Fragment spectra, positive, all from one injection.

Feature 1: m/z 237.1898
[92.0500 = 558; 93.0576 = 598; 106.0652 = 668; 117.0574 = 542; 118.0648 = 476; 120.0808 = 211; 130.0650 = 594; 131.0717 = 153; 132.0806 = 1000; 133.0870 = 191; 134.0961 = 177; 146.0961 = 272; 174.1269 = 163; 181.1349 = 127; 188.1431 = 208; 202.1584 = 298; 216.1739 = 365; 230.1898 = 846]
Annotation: No confident match or formula. Elutes at 7.7 min.

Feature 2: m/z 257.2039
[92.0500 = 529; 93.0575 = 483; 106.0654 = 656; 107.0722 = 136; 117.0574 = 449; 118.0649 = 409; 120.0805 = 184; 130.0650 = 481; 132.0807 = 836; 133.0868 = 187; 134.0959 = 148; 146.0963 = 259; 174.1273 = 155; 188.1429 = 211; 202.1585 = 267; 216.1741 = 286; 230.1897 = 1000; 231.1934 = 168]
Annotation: No annotation. Elutes at 7.7 min.

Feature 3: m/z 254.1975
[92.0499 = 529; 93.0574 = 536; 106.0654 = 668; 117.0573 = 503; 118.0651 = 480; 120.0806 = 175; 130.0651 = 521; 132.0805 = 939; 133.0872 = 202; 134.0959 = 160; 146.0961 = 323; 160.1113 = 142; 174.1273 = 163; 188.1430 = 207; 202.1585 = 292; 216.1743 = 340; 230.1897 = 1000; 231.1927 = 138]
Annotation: Not annotated. Elutes at 7.7 min.

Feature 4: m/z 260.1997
[92.0499 = 531 <C6H6N+>; 93.0575 = 494 <C6H7N+•>; 106.0655 = 672 <C7H8N+>; 117.0573 = 477 <C8H7N+•>; 118.0649 = 458 <C8H8N+>; 120.0807 = 181; 130.0649 = 483 <C9H8N+>; 131.0717 = 128; 132.0805 = 858; 133.0870 = 188; 134.0957 = 160; 146.0961 = 287; 174.1270 = 151; 188.1429 = 238; 202.1584 = 292; 216.1740 = 340; 230.1897 = 1000; 231.1930 = 169]
Annotation: C17H26NO+; most likely C17H25NO as [M+H]+. No structure assigned. Confidence 0.79. Elutes at 7.7 min.

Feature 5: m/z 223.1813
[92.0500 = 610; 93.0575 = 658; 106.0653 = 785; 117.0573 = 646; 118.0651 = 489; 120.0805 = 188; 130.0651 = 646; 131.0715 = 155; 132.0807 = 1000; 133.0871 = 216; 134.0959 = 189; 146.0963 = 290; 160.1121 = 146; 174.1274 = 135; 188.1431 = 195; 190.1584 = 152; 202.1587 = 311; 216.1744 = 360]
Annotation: By mass alone: 106.0653 C7H8N+. Elutes at 7.7 min.

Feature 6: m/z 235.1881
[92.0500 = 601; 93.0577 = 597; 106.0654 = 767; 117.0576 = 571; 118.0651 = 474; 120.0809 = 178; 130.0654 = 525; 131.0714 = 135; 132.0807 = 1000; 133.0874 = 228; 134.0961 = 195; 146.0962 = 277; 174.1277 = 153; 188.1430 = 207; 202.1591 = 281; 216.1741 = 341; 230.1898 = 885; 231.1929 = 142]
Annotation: Unknown. Elutes at 7.8 min.

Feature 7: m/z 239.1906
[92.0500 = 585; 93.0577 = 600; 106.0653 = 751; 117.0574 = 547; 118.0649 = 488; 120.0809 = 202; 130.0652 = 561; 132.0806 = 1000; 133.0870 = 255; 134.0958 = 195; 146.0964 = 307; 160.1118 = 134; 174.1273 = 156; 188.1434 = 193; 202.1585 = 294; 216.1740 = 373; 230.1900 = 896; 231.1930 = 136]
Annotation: No annotation. Elutes at 7.8 min.

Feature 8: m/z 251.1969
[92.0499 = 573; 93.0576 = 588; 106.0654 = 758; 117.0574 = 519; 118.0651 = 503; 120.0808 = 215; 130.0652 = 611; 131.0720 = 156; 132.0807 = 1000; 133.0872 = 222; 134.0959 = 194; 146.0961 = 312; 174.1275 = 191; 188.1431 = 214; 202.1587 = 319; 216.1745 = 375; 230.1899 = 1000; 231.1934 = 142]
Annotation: No annotation. Elutes at 7.8 min.

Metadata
Source: Lamellodysidea (sponge)
Method: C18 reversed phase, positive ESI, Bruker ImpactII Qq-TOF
Material: frozen sponge tissue
Extract: dichloromethane-methanol (1:1)
Setting: Solomon Islands
Study: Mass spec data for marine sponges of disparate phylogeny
Tags: Marine sponge, Natural products
